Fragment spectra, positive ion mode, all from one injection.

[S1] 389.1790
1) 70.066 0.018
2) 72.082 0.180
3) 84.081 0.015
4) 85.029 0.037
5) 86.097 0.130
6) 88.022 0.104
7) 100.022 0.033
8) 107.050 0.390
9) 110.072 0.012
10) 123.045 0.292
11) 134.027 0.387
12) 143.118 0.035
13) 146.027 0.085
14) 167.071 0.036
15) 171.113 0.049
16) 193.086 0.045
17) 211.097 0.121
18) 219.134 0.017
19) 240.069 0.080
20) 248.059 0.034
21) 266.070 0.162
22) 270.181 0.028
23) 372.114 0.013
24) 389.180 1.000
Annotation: Low-mass fragments fit 171.113 C8H15N2O2+, 143.118 C7H15N2O+, 123.045 C7H7O2+, 107.050 C7H7O+, 86.097 C5H12N+, 85.029 C4H5O2+, 72.082 C4H10N+. Possible markers: 86.097 (leucine or isoleucine immonium). Eluted at 232 s.

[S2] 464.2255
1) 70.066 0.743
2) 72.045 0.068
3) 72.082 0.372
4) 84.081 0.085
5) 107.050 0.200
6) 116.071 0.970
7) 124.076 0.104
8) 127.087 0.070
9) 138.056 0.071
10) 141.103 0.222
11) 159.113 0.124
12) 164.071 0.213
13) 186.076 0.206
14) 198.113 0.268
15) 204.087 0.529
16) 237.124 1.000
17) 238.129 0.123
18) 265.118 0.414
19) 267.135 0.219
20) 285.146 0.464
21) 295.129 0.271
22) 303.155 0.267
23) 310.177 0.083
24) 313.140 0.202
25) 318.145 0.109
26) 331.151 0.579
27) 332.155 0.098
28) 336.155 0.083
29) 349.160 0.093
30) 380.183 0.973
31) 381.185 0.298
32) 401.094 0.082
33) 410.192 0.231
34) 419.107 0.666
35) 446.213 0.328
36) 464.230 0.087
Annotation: Likely formula C19H33N3O10 ([M+H]+, ion C19H34N3O10+). Eluted at 227 s.
Peak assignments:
- 464.230: C19H34N3O10+ precursor
- 380.183: C18H26N3O6+ (CH8O4 lost)
- 331.151: C14H23N2O7+
- 285.146: C13H21N2O5+
- 267.135: C13H19N2O4+
- 237.124: C12H17N2O3+
- 204.087: C8H14NO5+
- 198.113: C10H16NO3+
- 186.076: C8H12NO4+
- 164.071: C9H10NO2+
- 159.113: C7H15N2O2+
- 141.103: C7H13N2O+
- 138.056: C7H8NO2+
- 127.087: C6H11N2O+
- 124.076: C7H10NO+
- 116.071: C5H10NO2+
- 107.050: C7H7O+
- 84.081: C5H10N+
- 72.082: C4H10N+
- 72.045: C3H6NO+
- 70.066: C4H8N+
Candidates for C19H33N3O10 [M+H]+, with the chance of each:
- 0.10 CC(C)C(NC(=O)C(CO)NCC(=O)C(O)C(O)C(O)CO)C(=O)N1CCCC1C(=O)O (in silico)
- 0.90 other

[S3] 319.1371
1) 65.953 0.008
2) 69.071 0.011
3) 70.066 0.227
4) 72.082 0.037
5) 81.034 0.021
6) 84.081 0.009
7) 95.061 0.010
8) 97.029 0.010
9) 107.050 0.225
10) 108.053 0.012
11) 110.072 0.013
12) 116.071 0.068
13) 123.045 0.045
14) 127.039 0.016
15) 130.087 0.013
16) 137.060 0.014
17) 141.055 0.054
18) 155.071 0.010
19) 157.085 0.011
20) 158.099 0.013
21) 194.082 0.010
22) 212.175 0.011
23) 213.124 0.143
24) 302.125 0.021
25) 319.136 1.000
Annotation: Low-mass fragments fit 141.055 C7H9O3+, 130.087 C6H12NO2+, 127.039 C6H7O3+, 123.045 C7H7O2+, 116.071 C5H10NO2+, 110.072 C5H8N3+, 107.050 C7H7O+, 81.034 C5H5O+, 72.082 C4H10N+, 70.066 C4H8N+. Possible markers: 70.066 (proline immonium). Eluted at 227 s.

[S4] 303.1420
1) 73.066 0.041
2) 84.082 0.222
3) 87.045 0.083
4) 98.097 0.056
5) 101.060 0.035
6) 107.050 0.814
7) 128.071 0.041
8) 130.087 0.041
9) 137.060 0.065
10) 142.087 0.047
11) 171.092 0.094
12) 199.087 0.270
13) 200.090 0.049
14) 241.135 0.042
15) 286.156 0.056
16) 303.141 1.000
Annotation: Low-mass fragments fit 142.087 C7H12NO2+, 137.060 C8H9O2+, 130.087 C6H12NO2+, 128.071 C6H10NO2+, 107.050 C7H7O+, 98.097 C6H12N+, 87.045 C4H7O2+, 84.082 C5H10N+, 73.066 C4H9O+. Possible markers: 84.082 (lysine or pipecolate immonium). Eluted at 231 s.

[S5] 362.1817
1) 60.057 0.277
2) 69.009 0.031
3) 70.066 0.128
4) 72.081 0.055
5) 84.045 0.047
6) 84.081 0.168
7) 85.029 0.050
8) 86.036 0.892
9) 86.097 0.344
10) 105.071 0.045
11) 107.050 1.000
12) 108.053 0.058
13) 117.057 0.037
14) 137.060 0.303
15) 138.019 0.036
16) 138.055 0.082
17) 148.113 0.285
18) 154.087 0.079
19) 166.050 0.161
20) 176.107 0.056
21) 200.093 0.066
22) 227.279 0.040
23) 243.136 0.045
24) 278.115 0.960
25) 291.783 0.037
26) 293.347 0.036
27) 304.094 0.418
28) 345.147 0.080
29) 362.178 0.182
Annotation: Low-mass fragments fit 154.087 C8H12NO2+, 148.113 C10H14N+, 138.055 C7H8NO2+, 107.050 C7H7O+, 86.097 C5H12N+, 85.029 C4H5O2+, 84.081 C5H10N+, 72.081 C4H10N+, 70.066 C4H8N+. Possible markers: 86.097 (leucine or isoleucine immonium), 84.081 (lysine or pipecolate immonium). Eluted at 227 s.

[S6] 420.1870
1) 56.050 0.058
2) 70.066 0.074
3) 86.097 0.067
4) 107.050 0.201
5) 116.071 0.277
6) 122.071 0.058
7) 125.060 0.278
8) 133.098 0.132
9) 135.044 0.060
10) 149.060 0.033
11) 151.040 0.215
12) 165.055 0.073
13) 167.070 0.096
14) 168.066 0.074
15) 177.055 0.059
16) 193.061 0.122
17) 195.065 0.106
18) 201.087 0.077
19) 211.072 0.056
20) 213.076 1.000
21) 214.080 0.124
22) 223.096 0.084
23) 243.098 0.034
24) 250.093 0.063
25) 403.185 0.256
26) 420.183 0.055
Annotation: Best ion formula, uncertain: C18H30NO10+. Eluted at 231 s.
Peak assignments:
- 403.185: C18H29NO9+•
- 250.093: C9H16NO7+
- 213.076: C10H13O5+
- 177.055: C10H9O3+
- 168.066: C8H10NO3+
- 167.070: C9H11O3+
- 165.055: C9H9O3+
- 151.040: C8H7O3+
- 135.044: C8H7O2+
- 125.060: C7H9O2+
- 107.050: C7H7O+

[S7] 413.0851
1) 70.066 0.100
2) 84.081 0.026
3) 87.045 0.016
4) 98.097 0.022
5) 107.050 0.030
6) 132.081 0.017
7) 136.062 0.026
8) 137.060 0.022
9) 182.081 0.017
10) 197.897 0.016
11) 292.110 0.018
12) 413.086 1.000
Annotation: Low-mass fragments fit 107.050 C7H7O+, 98.097 C6H12N+, 87.045 C4H7O2+, 84.081 C5H10N+, 70.066 C4H8N+. Possible markers: 84.081 (lysine or pipecolate immonium), 70.066 (proline immonium). Eluted at 232 s.

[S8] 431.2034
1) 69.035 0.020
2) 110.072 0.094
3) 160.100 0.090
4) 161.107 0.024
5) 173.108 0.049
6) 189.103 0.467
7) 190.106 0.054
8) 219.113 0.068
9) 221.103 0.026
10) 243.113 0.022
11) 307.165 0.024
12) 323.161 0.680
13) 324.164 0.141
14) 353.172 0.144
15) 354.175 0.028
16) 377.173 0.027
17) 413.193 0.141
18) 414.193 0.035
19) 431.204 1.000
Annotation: Best ion formula, uncertain: C19H31N2O9+. Eluted at 232 s.
Peak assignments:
- 431.204: C19H31N2O9+ precursor
- 413.193: C19H29N2O8+ (H2O lost)
- 377.173: C19H25N2O6+ (3 H2O lost)
- 353.172: C17H25N2O6+ (C2H6O3 lost)
- 323.161: C16H23N2O5+
- 219.113: C12H15N2O2+
- 189.103: C11H13N2O+
- 173.108: C11H13N2+
- 160.100: C10H12N2+•

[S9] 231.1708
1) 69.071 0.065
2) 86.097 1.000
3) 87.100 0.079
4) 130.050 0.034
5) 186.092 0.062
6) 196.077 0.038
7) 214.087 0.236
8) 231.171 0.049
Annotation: [M+H]+ of C11H22N2O3; a weak lead is H-Ile-Val-OH, CCC(C)C(N)C(=O)NC(C(=O)O)C(C)C or something close to it. Likely class: Carboxylic acids and derivatives. Eluted at 228 s.
Peak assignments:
- 231.171: C11H23N2O3+ precursor
- 86.097: C5H12N+
- 69.071: C5H9+
Candidates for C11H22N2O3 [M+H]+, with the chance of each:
- 0.28 H-Ile-Val-OH, CCC(C)C(N)C(=O)NC(C(=O)O)C(C)C
- 0.06 Leucylvaline, CC(C)CC(N)C(=O)NC(C(=O)O)C(C)C
- 0.66 other

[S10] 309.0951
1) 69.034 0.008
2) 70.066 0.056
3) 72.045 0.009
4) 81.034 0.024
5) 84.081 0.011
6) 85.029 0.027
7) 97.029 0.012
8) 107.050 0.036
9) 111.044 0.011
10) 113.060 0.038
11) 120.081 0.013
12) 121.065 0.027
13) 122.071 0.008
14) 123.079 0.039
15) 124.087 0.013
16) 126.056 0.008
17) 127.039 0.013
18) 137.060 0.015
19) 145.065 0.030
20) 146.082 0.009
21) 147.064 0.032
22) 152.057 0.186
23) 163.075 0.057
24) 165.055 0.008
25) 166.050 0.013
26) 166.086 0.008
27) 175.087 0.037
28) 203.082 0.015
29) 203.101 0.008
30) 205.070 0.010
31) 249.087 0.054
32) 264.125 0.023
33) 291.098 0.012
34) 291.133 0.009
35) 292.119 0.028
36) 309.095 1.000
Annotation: Low-mass fragments fit 166.050 C8H8NO3+, 146.082 C6H12NO3+, 145.065 C10H9O+, 127.039 C6H7O3+, 124.087 C6H10N3+, 121.065 C8H9O+, 120.081 C8H10N+, 113.060 C6H9O2+, 111.044 C6H7O2+, 107.050 C7H7O+, 97.029 C5H5O2+, 85.029 C4H5O2+, 84.081 C5H10N+, 81.034 C5H5O+. Eluted at 227 s.

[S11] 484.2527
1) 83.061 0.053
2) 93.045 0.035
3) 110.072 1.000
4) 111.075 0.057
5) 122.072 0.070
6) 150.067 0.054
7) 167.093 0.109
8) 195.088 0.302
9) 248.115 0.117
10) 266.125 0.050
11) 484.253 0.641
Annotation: Best ion formula, uncertain: C20H34N7O7+. Eluted at 231 s.
Peak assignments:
- 484.253: C20H34N7O7+ precursor
- 266.125: C10H20NO7+
- 150.067: C7H8N3O+
- 122.072: C6H8N3+
- 110.072: C5H8N3+
- 83.061: C4H7N2+

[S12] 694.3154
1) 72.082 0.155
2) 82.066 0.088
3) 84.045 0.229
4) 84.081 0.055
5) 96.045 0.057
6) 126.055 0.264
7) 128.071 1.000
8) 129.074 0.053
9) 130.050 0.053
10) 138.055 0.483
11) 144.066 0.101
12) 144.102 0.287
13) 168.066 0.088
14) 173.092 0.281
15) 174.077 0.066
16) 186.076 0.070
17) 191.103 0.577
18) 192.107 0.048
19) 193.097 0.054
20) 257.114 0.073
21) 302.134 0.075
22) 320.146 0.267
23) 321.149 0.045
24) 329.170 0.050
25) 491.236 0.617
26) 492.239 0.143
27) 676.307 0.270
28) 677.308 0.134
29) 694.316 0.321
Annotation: Neutral losses: H2O to 676.307, C8H13NO5 to 491.236. Ranked ion formulas (unconfirmed): C35H42F2N7O6+ (96% of fragment height); C28H48N5O15+ (93% of fragment height). The first would be C35H41F2N7O6 as [M+H]+. Under C35H42F2N7O6+: fragments: 676.307 C35H40F2N7O5+, 320.146 C21H19FNO+, 257.114 C11H17N2O5+, 193.097 C10H13N2O2+, 191.103 C7H15N2O4+, 174.077 C7H12NO4+, 173.092 C7H13N2O3+, 144.102 C7H14NO2+, 144.066 C6H10NO3+, 138.055 C7H8NO2+, 130.050 C5H8NO3+, 128.071 C6H10NO2+, 126.055 C6H8NO2+, 96.045 C5H6NO+, 84.081 C5H10N+, 84.045 C4H6NO+, 82.066 C5H8N+, 72.082 C4H10N+. Eluted at 232 s.

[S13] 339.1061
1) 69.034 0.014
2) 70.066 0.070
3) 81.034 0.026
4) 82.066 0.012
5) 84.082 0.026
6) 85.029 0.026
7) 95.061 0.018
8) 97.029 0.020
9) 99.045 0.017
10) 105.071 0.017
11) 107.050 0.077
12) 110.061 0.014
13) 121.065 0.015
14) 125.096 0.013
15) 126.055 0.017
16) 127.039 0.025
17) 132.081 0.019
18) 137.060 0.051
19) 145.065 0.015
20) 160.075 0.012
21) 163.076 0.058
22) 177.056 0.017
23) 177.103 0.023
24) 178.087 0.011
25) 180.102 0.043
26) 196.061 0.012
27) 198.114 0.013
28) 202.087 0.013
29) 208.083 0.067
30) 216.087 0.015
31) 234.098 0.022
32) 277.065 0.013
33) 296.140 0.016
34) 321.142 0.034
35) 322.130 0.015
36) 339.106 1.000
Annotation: Low-mass fragments fit 132.081 C9H10N+, 127.039 C6H7O3+, 125.096 C8H13O+, 110.061 C6H8NO+, 107.050 C7H7O+, 105.071 C8H9+, 99.045 C5H7O2+, 97.029 C5H5O2+, 95.061 C5H7N2+, 85.029 C4H5O2+, 84.082 C5H10N+, 82.066 C5H8N+, 81.034 C5H5O+, 70.066 C4H8N+, 69.034 C4H5O+. Possible markers: 84.082 (lysine or pipecolate immonium), 70.066 (proline immonium). Eluted at 226 s.

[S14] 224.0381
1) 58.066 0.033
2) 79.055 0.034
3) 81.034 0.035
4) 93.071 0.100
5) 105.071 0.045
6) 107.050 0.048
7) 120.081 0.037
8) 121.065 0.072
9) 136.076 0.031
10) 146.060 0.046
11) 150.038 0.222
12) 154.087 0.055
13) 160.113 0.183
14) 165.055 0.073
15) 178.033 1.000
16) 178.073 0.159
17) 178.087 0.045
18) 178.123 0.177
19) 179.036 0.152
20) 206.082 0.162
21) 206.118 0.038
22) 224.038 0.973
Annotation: Likely formula C10H9NO3S ([M+H]+, ion C10H10NO3S+). Eluted at 231 s.
Peak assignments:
- 224.038: C10H10NO3S+ precursor
- 178.033: C9H8NOS+ (CH2O2 lost)
- 165.055: C9H9O3+ (CHNS lost)
- 150.038: C8H8NS+ (C2H2O3 lost)
- 146.060: C9H8NO+ (CH2O2S lost)
- 121.065: C8H9O+
- 107.050: C7H7O+
- 105.071: C8H9+
- 93.071: C7H9+

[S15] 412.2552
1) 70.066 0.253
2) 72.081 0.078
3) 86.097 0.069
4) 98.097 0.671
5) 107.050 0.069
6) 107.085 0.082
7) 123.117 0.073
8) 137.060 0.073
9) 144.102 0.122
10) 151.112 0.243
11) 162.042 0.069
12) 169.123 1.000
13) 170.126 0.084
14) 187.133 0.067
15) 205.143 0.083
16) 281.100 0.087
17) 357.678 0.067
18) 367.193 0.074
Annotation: Ranked ion formulas (unconfirmed): C18H38NO9+ (64% of fragment height). Under C18H38NO9+: fragments: 187.133 C10H19O3+, 169.123 C10H17O2+, 162.042 C5H8NO5+, 151.112 C10H15O+, 137.060 C8H9O2+, 123.117 C9H15+, 107.085 C8H11+, 107.050 C7H7O+. Eluted at 230 s.

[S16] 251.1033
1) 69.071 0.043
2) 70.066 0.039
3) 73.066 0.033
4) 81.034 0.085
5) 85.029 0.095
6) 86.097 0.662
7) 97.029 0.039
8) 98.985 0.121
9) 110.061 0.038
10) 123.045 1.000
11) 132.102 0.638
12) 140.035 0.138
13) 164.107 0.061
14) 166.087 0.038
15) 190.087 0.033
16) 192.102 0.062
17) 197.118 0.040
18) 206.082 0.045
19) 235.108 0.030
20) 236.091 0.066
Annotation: The ion is C12H15N2O4+. This ion alone may not settle the call. Eluted at 230 s.

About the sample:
Source: Cyrtopodium glutiniferum
Acquired on: Q Exactive Plus
Study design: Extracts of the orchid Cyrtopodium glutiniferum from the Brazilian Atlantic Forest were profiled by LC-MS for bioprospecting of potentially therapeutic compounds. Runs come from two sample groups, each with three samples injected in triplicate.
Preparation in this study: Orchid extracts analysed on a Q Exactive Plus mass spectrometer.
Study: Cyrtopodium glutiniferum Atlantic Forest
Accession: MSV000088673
